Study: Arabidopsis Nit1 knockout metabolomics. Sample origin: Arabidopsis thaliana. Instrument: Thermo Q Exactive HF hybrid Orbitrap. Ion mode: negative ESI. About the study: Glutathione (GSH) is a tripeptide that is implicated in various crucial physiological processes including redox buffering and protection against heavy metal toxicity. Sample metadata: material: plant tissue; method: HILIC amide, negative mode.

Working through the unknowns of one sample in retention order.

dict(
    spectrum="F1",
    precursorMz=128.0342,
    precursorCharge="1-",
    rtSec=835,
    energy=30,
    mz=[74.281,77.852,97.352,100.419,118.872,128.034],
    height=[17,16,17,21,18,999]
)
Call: Best ion formula, uncertain: C5H6NO3-. This scan alone may not settle the call.

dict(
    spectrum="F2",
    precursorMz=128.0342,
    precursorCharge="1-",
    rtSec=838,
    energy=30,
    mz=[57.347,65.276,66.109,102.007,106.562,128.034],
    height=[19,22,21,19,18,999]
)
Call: Best ion formula, uncertain: C5H6NO3-. This scan alone may not settle the call.

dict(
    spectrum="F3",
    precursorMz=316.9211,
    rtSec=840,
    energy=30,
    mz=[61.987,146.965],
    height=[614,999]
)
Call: Likely salt cluster ion: N4O12Na3-. This scan alone may not settle the call. Estimated probability 0.90.

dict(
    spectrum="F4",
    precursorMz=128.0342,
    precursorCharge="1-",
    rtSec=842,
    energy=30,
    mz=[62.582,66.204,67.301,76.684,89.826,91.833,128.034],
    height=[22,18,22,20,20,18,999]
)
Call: Best ion formula, uncertain: C5H6NO3-. This scan alone may not settle the call.

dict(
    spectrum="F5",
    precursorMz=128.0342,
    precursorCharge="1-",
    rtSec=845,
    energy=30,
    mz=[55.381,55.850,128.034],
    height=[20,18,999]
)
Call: Composition C5H6NO3-; not identified further. This scan alone may not settle the call.

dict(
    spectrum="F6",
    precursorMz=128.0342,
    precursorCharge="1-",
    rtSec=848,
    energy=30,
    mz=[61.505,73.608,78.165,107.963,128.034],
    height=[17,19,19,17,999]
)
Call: Composition C5H6NO3-; not identified further. This scan alone may not settle the call.

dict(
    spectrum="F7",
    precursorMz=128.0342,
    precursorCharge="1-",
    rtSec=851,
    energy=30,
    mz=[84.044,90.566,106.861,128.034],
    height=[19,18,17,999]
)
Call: Best ion formula, uncertain: C5H6NO3-. This scan alone may not settle the call.

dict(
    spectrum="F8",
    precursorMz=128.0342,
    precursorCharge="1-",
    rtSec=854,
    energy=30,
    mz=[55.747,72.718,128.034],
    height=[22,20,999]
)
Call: Best ion formula, uncertain: C5H6NO3-. This scan alone may not settle the call.

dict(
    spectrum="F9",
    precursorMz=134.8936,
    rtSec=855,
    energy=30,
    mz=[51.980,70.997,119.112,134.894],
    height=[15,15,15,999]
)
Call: Reads as inorganic or metal-containing ion. This scan alone may not settle the call. Estimated probability 0.68.

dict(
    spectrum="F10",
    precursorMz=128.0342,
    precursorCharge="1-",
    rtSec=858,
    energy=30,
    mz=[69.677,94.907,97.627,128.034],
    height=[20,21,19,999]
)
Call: Composition C5H6NO3-; not identified further. This scan alone may not settle the call.

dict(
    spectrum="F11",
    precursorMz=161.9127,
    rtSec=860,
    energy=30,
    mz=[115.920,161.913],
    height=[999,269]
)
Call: Reads as inorganic or metal-containing ion. This scan alone may not settle the call. Estimated probability 0.76.

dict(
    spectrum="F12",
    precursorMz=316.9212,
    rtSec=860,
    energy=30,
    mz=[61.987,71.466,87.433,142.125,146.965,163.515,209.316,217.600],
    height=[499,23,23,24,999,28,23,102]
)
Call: Likely salt cluster ion: N4O12Na3-. This scan alone may not settle the call. Estimated probability 0.87.

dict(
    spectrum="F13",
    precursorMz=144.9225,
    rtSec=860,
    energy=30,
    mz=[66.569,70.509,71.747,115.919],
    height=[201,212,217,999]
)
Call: Reads as inorganic or metal-containing ion. This scan alone may not settle the call. Estimated probability 0.61.

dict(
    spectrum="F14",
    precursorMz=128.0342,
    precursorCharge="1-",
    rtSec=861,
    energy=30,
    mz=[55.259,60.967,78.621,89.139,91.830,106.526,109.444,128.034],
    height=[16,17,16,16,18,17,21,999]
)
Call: Composition C5H6NO3-; not identified further. This scan alone may not settle the call.

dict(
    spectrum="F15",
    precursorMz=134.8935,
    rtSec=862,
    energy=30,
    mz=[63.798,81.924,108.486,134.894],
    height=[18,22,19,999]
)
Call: Reads as inorganic or metal-containing ion. This scan alone may not settle the call. Estimated probability 0.68.

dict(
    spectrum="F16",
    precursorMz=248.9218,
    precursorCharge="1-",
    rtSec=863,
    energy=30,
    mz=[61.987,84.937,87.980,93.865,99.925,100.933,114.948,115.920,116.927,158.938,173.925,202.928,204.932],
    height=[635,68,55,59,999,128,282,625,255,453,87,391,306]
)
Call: Reads as inorganic or metal-containing ion. Estimated probability 0.80.
